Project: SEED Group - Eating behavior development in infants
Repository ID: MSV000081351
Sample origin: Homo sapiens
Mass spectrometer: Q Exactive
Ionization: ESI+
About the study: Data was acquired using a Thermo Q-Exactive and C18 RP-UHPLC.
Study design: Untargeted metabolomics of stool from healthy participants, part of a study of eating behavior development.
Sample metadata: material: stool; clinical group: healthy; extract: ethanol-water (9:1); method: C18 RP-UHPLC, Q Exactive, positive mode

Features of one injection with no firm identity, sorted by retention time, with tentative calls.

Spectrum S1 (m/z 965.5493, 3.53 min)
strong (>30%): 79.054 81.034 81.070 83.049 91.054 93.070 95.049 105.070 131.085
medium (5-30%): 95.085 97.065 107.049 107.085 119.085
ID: C44H85O22+; most likely C22H42O11 as [2M+H]+. No structure assigned. Another ion of the same compound would help confirm this.
Peak assignments: m/z 131.085 C10H11+; m/z 119.085 C9H11+; m/z 107.085 C8H11+; m/z 107.049 C7H7O+; m/z 105.070 C8H9+; m/z 97.065 C6H9O+; m/z 95.085 C7H11+; m/z 95.049 C6H7O+; m/z 93.070 C7H9+; m/z 91.054 C7H7+; m/z 83.049 C5H7O+; m/z 81.070 C6H9+; m/z 81.034 C5H5O+; m/z 79.054 C6H7+

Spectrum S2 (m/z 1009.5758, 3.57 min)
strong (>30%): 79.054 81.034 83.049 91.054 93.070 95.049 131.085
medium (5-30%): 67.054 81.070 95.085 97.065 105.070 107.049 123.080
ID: [M+Na]+ of C44H90O23; best candidate, uncertain: OCCOCCOCCOCCOCCOCCOCCOCCOCCOCCOCCOCCOCCOCCOCCOCCOCCOCCOCCOCCOCCOCCO. Another ion of the same compound would help confirm this.
Peak assignments: m/z 131.085 C10H11+; m/z 123.080 C8H11O+; m/z 107.049 C7H7O+; m/z 105.070 C8H9+; m/z 97.065 C6H9O+; m/z 95.085 C7H11+; m/z 95.049 C6H7O+; m/z 93.070 C7H9+; m/z 91.054 C7H7+; m/z 83.049 C5H7O+; m/z 81.070 C6H9+; m/z 81.034 C5H5O+; m/z 79.054 C6H7+; m/z 67.054 C5H7+

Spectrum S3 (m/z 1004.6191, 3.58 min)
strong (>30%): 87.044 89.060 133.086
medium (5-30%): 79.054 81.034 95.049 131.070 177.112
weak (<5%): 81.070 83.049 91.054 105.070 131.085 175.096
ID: [M+NH4]+ of C44H90O23; best candidate, uncertain: OCCOCCOCCOCCOCCOCCOCCOCCOCCOCCOCCOCCOCCOCCOCCOCCOCCOCCOCCOCCOCCOCCO. This scan alone may not settle the call.
Possible structures for C44H90O23 [M+NH4]+ (probability): 0.69 OCCOCCOCCOCCOCCOCCOCCOCCOCCOCCOCCOCCOCCOCCOCCOCCOCCOCCOCCOCCOCCOCCO; 0.31 not listed
Peak assignments: m/z 177.112 C8H17O4+; m/z 131.070 C6H11O3+; m/z 95.049 C6H7O+; m/z 89.060 C4H9O2+; m/z 87.044 C4H7O2+; m/z 83.049 C5H7O+; m/z 81.034 C5H5O+; m/z 79.054 C6H7+

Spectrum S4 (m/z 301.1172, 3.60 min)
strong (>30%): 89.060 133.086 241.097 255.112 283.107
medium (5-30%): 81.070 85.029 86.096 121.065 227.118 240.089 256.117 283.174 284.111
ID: Best ion formula, uncertain: C16H17N2O4+.
Peak assignments: m/z 283.107 C16H15N2O3+; m/z 255.112 C15H15N2O2+; m/z 241.097 C14H13N2O2+; m/z 240.089 C14H12N2O2+•; m/z 227.118 C14H15N2O+; m/z 121.065 C8H9O+; m/z 85.029 C4H5O2+; m/z 81.070 C6H9+

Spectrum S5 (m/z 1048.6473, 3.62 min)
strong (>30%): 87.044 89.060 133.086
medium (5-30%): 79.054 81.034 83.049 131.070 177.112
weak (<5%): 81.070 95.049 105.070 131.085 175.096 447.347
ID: [M+NH4]+ of C46H94O24; best candidate, uncertain: OCCOCCOCCOCCOCCOCCOCCOCCOCCOCCOCCOCCOCCOCCOCCOCCOCCOCCOCCOCCOCCOCCOCCO. This scan alone may not settle the call.
Possible structures for C46H94O24 [M+NH4]+ (probability): 0.61 OCCOCCOCCOCCOCCOCCOCCOCCOCCOCCOCCOCCOCCOCCOCCOCCOCCOCCOCCOCCOCCOCCOCCO; 0.39 not listed
Peak assignments: m/z 177.112 C8H17O4+; m/z 131.085 C10H11+; m/z 131.070 C6H11O3+; m/z 105.070 C8H9+; m/z 95.049 C6H7O+; m/z 89.060 C4H9O2+; m/z 87.044 C4H7O2+; m/z 83.049 C5H7O+; m/z 81.034 C5H5O+; m/z 79.054 C6H7+

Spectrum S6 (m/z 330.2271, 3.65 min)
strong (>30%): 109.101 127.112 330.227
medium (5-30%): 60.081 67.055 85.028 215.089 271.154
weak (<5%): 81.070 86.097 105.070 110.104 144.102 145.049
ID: C17H32NO5+; most likely C17H31NO5 as [M+H]+. No structure assigned.
Peak assignments: m/z 330.227 precursor; m/z 271.154 C14H23O5+; m/z 144.102 C7H14NO2+; m/z 127.112 C8H15O+; m/z 109.101 C8H13+; m/z 86.097 C5H12N+; m/z 85.028 C4H5O2+; m/z 81.070 C6H9+; m/z 67.055 C5H7+; m/z 60.081 C3H10N+

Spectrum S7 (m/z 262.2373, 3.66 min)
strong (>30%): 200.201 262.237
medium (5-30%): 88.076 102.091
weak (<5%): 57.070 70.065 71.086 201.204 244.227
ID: Likely 2-[2-(2-hydroxyethoxy)ethyl-octylamino]ethanol, CCCCCCCCN(CCO)CCOCCO (C14H31NO3, [M+H]+). Class: Organonitrogen compounds.
Possible structures for C14H31NO3 [M+H]+ (probability): 0.70 2-[2-(2-hydroxyethoxy)ethyl-octylamino]ethanol, CCCCCCCCN(CCO)CCOCCO; 0.30 not listed
Peak assignments: m/z 262.237 precursor; m/z 244.227 C14H30NO2+; m/z 200.201 C12H26NO+ (*CCN(CCO)CCCCCCCC); m/z 102.091 C5H12NO+; m/z 88.076 C4H10NO+; m/z 70.065 C4H8N+

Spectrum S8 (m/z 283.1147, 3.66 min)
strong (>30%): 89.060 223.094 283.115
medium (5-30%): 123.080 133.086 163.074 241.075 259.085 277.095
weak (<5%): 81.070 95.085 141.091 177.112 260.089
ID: C12H20NaO6+; most likely C12H20O6 as [M+Na]+. No structure assigned.
Peak assignments: m/z 283.115 precursor; m/z 223.094 C10H16NaO4+; m/z 177.112 C8H17O4+; m/z 163.074 C8H12NaO2+; m/z 141.091 C8H13O2+; m/z 123.080 C8H11O+; m/z 95.085 C7H11+; m/z 89.060 C4H9O2+; m/z 81.070 C6H9+

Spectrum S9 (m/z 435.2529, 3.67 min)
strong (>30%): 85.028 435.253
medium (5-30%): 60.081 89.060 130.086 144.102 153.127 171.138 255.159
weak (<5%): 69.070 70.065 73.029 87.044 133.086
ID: By mass alone: 171.138 C10H19O2+, 153.127 C10H17O+, 144.102 C7H14NO2+, 130.086 C6H12NO2+, 89.060 C4H9O2+, 85.028 C4H5O2+, 60.081 C3H10N+. Often a marker: 85.028 (the acylcarnitine marker); isomers are possible. Tentative formulas, best first: C20H39N2O6S+ 0.09. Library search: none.

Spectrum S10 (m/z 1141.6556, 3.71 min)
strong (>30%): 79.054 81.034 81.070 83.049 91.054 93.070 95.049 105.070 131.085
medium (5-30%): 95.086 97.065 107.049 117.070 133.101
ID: [2M+H]+ of C26H50O13; best candidate, uncertain: C=C(C)C(=O)OCCOCCOCCOCCOCCOCCOCCOCCOCCOCCOCCO. Another ion of the same compound would help confirm this.
Peak assignments: m/z 131.085 C10H11+; m/z 117.070 C9H9+; m/z 107.049 C7H7O+; m/z 105.070 C8H9+; m/z 97.065 C6H9O+; m/z 95.086 C7H11+; m/z 95.049 C6H7O+; m/z 93.070 C7H9+; m/z 91.054 C7H7+; m/z 83.049 C5H7O+; m/z 81.070 C6H9+; m/z 81.034 C5H5O+; m/z 79.054 C6H7+

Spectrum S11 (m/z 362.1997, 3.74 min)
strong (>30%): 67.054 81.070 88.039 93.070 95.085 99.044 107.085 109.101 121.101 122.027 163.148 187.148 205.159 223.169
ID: C17H32NO5S+; most likely C17H31NO5S as [M+H]+. No structure assigned.
Peak assignments: m/z 223.169 C14H23O2+; m/z 205.159 C14H21O+; m/z 187.148 C14H19+; m/z 163.148 C12H19+; m/z 122.027 C3H8NO2S+; m/z 121.101 C9H13+; m/z 109.101 C8H13+; m/z 107.085 C8H11+; m/z 99.044 C5H7O2+; m/z 95.085 C7H11+; m/z 93.070 C7H9+; m/z 88.039 C3H6NO2+; m/z 81.070 C6H9+; m/z 67.054 C5H7+

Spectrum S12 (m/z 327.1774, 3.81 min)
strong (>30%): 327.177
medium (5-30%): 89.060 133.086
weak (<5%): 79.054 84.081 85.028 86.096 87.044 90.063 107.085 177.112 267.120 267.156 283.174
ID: C15H28NaO6+; most likely C15H28O6 as [M+Na]+. No structure assigned. This scan alone may not settle the call.
Peak assignments: m/z 327.177 precursor; m/z 267.156 C13H24NaO4+; m/z 177.112 C8H17O4+; m/z 107.085 C8H11+; m/z 89.060 C4H9O2+; m/z 87.044 C4H7O2+

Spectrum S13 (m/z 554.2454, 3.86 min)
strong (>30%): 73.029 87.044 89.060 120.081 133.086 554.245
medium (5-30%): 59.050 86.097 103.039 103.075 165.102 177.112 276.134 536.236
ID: Losses from the precursor: H2O to 536.236. By mass alone: 165.102 C9H13N2O+, 120.081 C8H10N+, 103.075 C5H11O2+, 103.039 C4H7O3+, 89.060 C4H9O2+, 87.044 C4H7O2+, 86.097 C5H12N+, 73.029 C3H5O2+, 59.050 C3H7O+. Often a marker: 120.081 (phenylalanine immonium), 89.060 (polyethylene glycol unit); isomers are possible. Tentative formulas, best first: C24H36N5O10+ 0.10. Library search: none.

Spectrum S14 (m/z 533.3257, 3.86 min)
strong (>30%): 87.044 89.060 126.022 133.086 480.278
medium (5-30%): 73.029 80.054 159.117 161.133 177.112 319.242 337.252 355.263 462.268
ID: Tentatively taurohyocholic acid, CC(CCC(=O)NCCS(=O)(=O)O)C1CCC2C3C(O)C(O)C4CC(O)CCC4(C)C3CCC12C or a related isomer (C26H45NO7S, [M+NH4]+). Class: Steroids and steroid derivatives.
Possible structures for C26H45NO7S [M+NH4]+ (probability): 0.11 taurohyocholic acid, CC(CCC(=O)NCCS(=O)(=O)O)C1CCC2C3C(O)C(O)C4CC(O)CCC4(C)C3CCC12C; 0.09 CC(CCC(=O)NCCS(=O)(=O)O)C1CCC2C3(O)CCC4CC(O)CCC4(C)C3CC(O)C12C; 0.80 not listed
Peak assignments: m/z 480.278 C26H42NO5S+; m/z 462.268 C26H40NO4S+; m/z 355.263 C24H35O2+; m/z 161.133 C12H17+; m/z 159.117 C12H15+; m/z 126.022 C2H8NO3S+; m/z 87.044 C4H7O2+; m/z 73.029 C3H5O2+

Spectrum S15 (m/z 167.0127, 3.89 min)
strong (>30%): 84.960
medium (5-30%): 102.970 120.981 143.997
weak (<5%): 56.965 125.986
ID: Reads as inorganic or metal-containing ion.

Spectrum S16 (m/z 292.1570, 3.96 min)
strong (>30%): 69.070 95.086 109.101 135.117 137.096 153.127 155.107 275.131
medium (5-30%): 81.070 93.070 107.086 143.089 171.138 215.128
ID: C13H26NO4S+; most likely C13H22O4S as [M+NH4]+. No structure assigned.
Peak assignments: m/z 275.131 C13H23O4S+; m/z 215.128 C11H19O4+; m/z 171.138 C10H19O2+; m/z 155.107 C9H15O2+; m/z 153.127 C10H17O+; m/z 143.089 C8H15S+; m/z 137.096 C9H13O+; m/z 135.117 C10H15+; m/z 109.101 C8H13+; m/z 107.086 C8H11+; m/z 95.086 C7H11+; m/z 93.070 C7H9+; m/z 81.070 C6H9+; m/z 69.070 C5H9+

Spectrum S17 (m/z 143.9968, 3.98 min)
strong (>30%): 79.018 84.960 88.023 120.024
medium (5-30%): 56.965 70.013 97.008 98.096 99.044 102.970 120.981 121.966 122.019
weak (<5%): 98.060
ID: Reads as inorganic or metal-containing ion. This scan alone may not settle the call.

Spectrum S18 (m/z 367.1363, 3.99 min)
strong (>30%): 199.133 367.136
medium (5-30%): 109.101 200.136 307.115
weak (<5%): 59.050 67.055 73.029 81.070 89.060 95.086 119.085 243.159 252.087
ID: C16H24NaO8+; most likely C16H24O8 as [M+Na]+. No structure assigned.
Peak assignments: m/z 367.136 precursor; m/z 307.115 C14H20NaO6+; m/z 199.133 C11H19O3+; m/z 119.085 C9H11+; m/z 109.101 C8H13+; m/z 95.086 C7H11+; m/z 73.029 C3H5O2+; m/z 67.055 C5H7+; m/z 59.050 C3H7O+

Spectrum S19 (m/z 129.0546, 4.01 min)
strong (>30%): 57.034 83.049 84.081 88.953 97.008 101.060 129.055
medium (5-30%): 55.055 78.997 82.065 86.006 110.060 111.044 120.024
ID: Losses from the precursor: H2O to 111.044, CO to 101.060, CH2O2 to 83.049, C2H2O3 to 55.055. By mass alone: 111.044 C6H7O2+, 101.060 C5H9O2+, 83.049 C5H7O+, 57.034 C3H5O+, 55.055 C4H7+. Formula: undetermined. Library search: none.

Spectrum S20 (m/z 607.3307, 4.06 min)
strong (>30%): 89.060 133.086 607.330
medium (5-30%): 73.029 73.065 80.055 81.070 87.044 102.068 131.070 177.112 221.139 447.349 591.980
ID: Best ion formula, uncertain: C29H51O13+. This scan alone may not settle the call.
Possible structures for C29H50O13 [M+H]+ (probability): 0.15 O=Cc1ccc(OCCOCCOCCOCCOCCOCCOCCOCCOCCOCCOCCO)cc1; 0.85 not listed
Peak assignments: m/z 607.330 precursor; m/z 221.139 C10H21O5+; m/z 177.112 C8H17O4+; m/z 131.070 C6H11O3+; m/z 89.060 C4H9O2+; m/z 87.044 C4H7O2+; m/z 81.070 C6H9+; m/z 73.065 C4H9O+; m/z 73.029 C3H5O2+

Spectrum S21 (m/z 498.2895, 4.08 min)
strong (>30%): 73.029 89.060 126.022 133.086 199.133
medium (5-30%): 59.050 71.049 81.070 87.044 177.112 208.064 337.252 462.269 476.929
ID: Best ion formula, uncertain: C26H44NO6S+. This scan alone may not settle the call.
Peak assignments: m/z 462.269 C26H40NO4S+; m/z 337.252 C24H33O+; m/z 208.064 C7H14NO4S+; m/z 199.133 C11H19O3+; m/z 126.022 C2H8NO3S+; m/z 87.044 C4H7O2+; m/z 81.070 C6H9+; m/z 73.029 C3H5O2+; m/z 71.049 C4H7O+; m/z 59.050 C3H7O+

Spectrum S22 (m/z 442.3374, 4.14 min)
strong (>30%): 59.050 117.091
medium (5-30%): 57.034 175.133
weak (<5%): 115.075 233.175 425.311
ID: Likely PPG (7), CC(O)COC(C)COC(C)COC(C)COC(C)COC(C)COC(C)CO (C21H44O8, [M+NH4]+). Class: Organooxygen compounds.
Possible structures for C21H44O8 [M+NH4]+ (probability): 0.86 PPG (7), CC(O)COC(C)COC(C)COC(C)COC(C)COC(C)COC(C)CO; 0.03 CC(O)COCC(C)OCC(C)OCC(C)OCC(C)OCC(C)OCC(C)O; 0.11 not listed
Peak assignments: m/z 175.133 C9H19O3+; m/z 117.091 C6H13O2+; m/z 59.050 C3H7O+; m/z 57.034 C3H5O+

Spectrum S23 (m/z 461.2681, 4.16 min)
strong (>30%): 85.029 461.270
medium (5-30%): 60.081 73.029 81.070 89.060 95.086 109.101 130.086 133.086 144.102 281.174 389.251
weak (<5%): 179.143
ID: By mass alone: 144.102 C7H14NO2+, 130.086 C6H12NO2+, 109.101 C8H13+, 95.086 C7H11+, 89.060 C4H9O2+, 85.029 C4H5O2+, 81.070 C6H9+, 73.029 C3H5O2+, 60.081 C3H10N+. Often a marker: 85.029 (the acylcarnitine marker); isomers are possible. Formula: undetermined. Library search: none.

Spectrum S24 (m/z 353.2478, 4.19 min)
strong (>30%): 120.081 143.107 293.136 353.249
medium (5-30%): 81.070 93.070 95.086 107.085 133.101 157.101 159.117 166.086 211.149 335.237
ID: Losses from the precursor: H2O to 335.237. By mass alone: 159.117 C12H15+, 157.101 C12H13+, 143.107 C8H15O2+, 120.081 C8H10N+, 107.085 C8H11+, 95.086 C7H11+, 93.070 C7H9+, 81.070 C6H9+. Often a marker: 120.081 (phenylalanine immonium); isomers are possible. Formula: undetermined. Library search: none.

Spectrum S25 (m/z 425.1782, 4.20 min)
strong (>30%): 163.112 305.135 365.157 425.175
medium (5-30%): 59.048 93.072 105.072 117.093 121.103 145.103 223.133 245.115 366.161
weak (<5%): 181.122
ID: Losses from the precursor: C2H4O2 to 365.157. By mass alone: 163.112 C11H15O+. Formula: undetermined. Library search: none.

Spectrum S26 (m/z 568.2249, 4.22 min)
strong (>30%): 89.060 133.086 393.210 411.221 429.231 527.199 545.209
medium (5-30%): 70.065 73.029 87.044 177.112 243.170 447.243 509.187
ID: By mass alone: 89.060 C4H9O2+, 87.044 C4H7O2+, 73.029 C3H5O2+, 70.065 C4H8N+. Often a marker: 89.060 (polyethylene glycol unit), 70.065 (proline immonium); isomers are possible. Formula: undetermined. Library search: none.

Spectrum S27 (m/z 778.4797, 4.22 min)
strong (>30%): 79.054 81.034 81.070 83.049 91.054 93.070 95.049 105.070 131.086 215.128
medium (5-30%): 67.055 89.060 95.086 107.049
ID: C35H72NO17+; most likely C35H68O17 as [M+NH4]+. No structure assigned. This scan alone may not settle the call.
Possible structures for C35H68O17 [M+NH4]+ (probability): 0.17 O=C(O)CCCCCCCC(=O)OCCOCCOCCOCCOCCOCCOCCOCCOCCOCCOCCOCCOCCO (in silico); 0.83 not listed
Peak assignments: m/z 215.128 C11H19O4+; m/z 131.086 C10H11+; m/z 107.049 C7H7O+; m/z 105.070 C8H9+; m/z 95.086 C7H11+; m/z 95.049 C6H7O+; m/z 93.070 C7H9+; m/z 91.054 C7H7+; m/z 89.060 C4H9O2+; m/z 83.049 C5H7O+; m/z 81.070 C6H9+; m/z 81.034 C5H5O+; m/z 79.054 C6H7+; m/z 67.055 C5H7+

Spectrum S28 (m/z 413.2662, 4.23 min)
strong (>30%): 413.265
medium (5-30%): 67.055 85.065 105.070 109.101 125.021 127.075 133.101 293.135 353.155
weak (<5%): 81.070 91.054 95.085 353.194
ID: By mass alone: 127.075 C7H11O2+, 109.101 C8H13+, 105.070 C8H9+, 95.085 C7H11+, 91.054 C7H7+, 85.065 C5H9O+, 81.070 C6H9+, 67.055 C5H7+. Often a marker: 91.054 (benzyl or tropylium); isomers are possible. Formula: undetermined. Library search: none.

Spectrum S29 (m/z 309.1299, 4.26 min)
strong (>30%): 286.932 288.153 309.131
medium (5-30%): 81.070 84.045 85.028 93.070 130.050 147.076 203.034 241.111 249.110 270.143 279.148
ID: Best ion formula, uncertain: C14H22NaO6+. This scan alone may not settle the call.
